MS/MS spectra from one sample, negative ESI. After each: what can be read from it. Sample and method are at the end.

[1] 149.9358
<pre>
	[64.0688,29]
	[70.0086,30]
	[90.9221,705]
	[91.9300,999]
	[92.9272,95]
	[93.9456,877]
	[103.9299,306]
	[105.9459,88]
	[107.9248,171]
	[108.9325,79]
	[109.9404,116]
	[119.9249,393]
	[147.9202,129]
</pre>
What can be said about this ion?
Likely inorganic or metal-containing ion. Confidence 0.80. Eluted at 757 s. CE 21.5.

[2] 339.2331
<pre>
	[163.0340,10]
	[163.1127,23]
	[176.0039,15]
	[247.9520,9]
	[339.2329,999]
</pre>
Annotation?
Likely formula C23H32O2 ([M-H]-, ion C23H31O2-). Eluted at 757 s. CE 21.5.

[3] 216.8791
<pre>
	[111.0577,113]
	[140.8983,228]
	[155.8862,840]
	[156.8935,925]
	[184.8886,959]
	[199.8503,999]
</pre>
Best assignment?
Likely inorganic or metal-containing ion. Confidence 0.80. The spectrum may be mixed. Eluted at 757 s. CE 21.5.

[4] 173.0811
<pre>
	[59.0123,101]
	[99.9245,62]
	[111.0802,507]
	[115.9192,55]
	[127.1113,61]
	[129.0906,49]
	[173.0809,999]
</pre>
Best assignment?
Likely inorganic or metal-containing ion. A better scan would help confirm this. Confidence 0.78. Eluted at 758 s. CE 21.5.

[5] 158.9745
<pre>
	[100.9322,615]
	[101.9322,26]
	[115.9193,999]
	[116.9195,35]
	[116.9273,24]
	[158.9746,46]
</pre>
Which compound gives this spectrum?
Likely inorganic or metal-containing ion. Confidence 0.80. Eluted at 758 s. CE 21.5.

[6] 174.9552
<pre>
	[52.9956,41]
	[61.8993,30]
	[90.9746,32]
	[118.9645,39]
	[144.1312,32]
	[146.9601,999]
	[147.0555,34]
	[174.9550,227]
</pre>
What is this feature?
Likely inorganic or metal-containing ion. A better scan would help confirm this. Confidence 0.78. Eluted at 758 s. CE 21.5.

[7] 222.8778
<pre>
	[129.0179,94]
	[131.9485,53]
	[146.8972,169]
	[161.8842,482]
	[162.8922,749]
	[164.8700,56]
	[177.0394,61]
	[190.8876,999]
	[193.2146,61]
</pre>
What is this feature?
Likely inorganic or metal-containing ion. Confidence 0.80. Eluted at 759 s. CE 21.5.

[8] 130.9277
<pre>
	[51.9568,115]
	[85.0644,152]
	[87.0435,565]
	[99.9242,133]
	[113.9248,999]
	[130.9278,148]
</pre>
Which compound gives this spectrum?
Likely inorganic or metal-containing ion. Confidence 0.80. The spectrum may be mixed. Eluted at 759 s. CE 21.5.

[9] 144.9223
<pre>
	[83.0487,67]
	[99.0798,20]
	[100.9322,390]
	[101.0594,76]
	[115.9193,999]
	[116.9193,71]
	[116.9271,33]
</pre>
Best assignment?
Likely inorganic or metal-containing ion. Confidence 0.80. Eluted at 759 s. CE 21.5.

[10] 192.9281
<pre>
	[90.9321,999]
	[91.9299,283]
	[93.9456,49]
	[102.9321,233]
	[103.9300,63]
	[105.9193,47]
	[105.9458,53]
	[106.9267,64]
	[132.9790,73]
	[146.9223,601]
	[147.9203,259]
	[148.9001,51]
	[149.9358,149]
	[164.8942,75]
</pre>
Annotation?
Likely inorganic or metal-containing ion. Confidence 0.80. Eluted at 759 s. CE 21.5.

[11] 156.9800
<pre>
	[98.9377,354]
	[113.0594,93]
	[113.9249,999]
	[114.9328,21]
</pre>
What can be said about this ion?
Likely inorganic or metal-containing ion. Confidence 0.80. Eluted at 760 s. CE 21.5.

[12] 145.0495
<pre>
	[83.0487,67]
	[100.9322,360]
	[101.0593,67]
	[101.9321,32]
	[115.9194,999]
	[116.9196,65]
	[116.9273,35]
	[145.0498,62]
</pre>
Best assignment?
Likely inorganic or metal-containing ion. Confidence 0.80. The spectrum may be mixed. Eluted at 760 s. CE 21.5.

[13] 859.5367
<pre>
	[163.0321,25]
	[241.0118,69] <C6H10O8P->
	[279.2332,31] <C18H31O2->
	[417.2427,42] <C28H33O3->
	[523.7726,22]
	[579.2884,30]
	[725.2272,28]
	[735.9863,23]
	[739.4025,27]
	[845.1458,22]
	[859.5352,999] <C45H80O13P- (precursor)>
</pre>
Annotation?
Probably PI 36:3, C45H81O13P, as [M-H]-. Confidence 0.73. Eluted at 760 s. CE 21.5.

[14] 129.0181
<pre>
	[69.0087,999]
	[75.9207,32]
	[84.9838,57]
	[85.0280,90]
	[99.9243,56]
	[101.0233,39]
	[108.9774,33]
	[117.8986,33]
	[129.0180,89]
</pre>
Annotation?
Likely inorganic or metal-containing ion. A better scan would help confirm this. Confidence 0.78. The spectrum may be mixed. Eluted at 762 s. CE 21.5.

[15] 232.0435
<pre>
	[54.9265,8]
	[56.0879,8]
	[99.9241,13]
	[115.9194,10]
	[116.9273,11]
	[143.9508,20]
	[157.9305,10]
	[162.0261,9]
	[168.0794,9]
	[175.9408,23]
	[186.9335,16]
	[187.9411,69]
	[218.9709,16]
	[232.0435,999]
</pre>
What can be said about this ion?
Likely inorganic or metal-containing ion. Confidence 0.80. Eluted at 762 s. CE 21.5.

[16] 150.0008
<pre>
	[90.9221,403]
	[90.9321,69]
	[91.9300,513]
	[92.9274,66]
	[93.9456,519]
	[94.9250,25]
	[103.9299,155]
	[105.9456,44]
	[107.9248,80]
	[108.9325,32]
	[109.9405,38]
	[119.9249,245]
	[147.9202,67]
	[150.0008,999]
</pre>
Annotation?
Likely inorganic or metal-containing ion. Confidence 0.80. The spectrum may be mixed. Eluted at 762 s. CE 21.5.

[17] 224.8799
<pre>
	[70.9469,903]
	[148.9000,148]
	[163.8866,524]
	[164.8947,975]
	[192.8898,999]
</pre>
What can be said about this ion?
Likely inorganic or metal-containing ion. Confidence 0.80. Eluted at 763 s. CE 21.5.

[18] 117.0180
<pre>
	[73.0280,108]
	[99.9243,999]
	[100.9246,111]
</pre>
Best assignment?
Likely inorganic or metal-containing ion. Confidence 0.80. The spectrum may be mixed. Eluted at 763 s. CE 21.5.

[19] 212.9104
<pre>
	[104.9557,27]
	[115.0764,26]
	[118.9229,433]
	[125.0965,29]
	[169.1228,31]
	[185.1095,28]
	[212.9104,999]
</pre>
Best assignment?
Likely inorganic or metal-containing ion. A better scan would help confirm this. Confidence 0.78. Eluted at 764 s. CE 21.5.

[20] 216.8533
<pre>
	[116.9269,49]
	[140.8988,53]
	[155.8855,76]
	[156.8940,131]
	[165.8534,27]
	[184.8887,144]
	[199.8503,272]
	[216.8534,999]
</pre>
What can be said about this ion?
Likely inorganic or metal-containing ion. Confidence 0.80. Eluted at 765 s. CE 21.5.

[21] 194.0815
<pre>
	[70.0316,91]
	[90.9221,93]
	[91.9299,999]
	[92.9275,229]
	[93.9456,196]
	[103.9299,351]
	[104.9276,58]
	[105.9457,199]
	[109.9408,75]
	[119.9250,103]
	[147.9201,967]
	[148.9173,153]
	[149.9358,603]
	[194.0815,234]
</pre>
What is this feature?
Likely inorganic or metal-containing ion. Confidence 0.80. The spectrum may be mixed. Eluted at 765 s. CE 21.5.

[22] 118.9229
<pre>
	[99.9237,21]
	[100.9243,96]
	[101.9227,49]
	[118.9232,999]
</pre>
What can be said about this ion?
Likely inorganic or metal-containing ion. Confidence 0.80. The spectrum may be mixed. Eluted at 766 s. CE 21.5.

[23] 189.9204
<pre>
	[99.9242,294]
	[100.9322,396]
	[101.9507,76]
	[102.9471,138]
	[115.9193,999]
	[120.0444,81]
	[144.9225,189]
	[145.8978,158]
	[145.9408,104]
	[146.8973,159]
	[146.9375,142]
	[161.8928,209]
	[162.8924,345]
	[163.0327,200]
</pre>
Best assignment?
Likely inorganic or metal-containing ion. Confidence 0.80. Eluted at 766 s. CE 21.5.

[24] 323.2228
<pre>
	[60.0519,45]
	[150.9519,45]
	[164.8575,42]
	[305.2122,999] <C19H29O3- loss of H2O>
	[323.2234,479] <C19H31O4- (precursor)>
</pre>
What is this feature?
Likely formula C19H32O4 ([M-H]-, ion C19H31O4-). Confidence 0.85. Eluted at 767 s. CE 21.5.

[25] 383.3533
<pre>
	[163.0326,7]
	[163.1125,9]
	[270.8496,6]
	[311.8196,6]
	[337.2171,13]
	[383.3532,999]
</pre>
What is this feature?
Best ion formula, uncertain: C24H47O3-. A better scan would help confirm this. Eluted at 768 s. CE 21.5.

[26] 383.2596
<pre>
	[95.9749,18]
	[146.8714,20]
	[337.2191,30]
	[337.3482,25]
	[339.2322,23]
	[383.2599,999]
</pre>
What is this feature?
Best ion formula, uncertain: C25H35O3-. A better scan would help confirm this. The spectrum may be mixed. Eluted at 769 s. CE 21.5.

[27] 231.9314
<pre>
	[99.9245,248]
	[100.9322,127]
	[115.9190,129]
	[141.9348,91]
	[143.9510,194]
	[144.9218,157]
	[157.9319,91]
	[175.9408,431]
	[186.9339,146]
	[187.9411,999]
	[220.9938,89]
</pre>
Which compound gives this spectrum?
Likely inorganic or metal-containing ion. Confidence 0.80. The spectrum may be mixed. Eluted at 769 s. CE 21.5.

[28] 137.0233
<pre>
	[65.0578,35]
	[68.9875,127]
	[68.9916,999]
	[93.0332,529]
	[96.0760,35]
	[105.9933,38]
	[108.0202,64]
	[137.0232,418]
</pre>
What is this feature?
Neutral losses: CO2 to 93.0332. No confident formula. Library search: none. Eluted at 769 s. CE 21.5.

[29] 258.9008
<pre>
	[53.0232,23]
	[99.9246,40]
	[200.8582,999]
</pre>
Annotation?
Likely inorganic or metal-containing ion. A better scan would help confirm this. Confidence 0.78. Eluted at 770 s. CE 21.5.

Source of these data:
Species: Solanum lycopersicum
MS platform: Thermo Q Exactive Plus Orbitrap
This injection: treatment: control (no waterlogging); method: C30 reversed phase, negative mode; material: roots; extract: isopropanol/chloroform/methanol lipid extraction; strain: Moneymaker; chromatography: Reversed phase; Thermo Accucore C30 (150 x 2.1mm,2.6um)
Title: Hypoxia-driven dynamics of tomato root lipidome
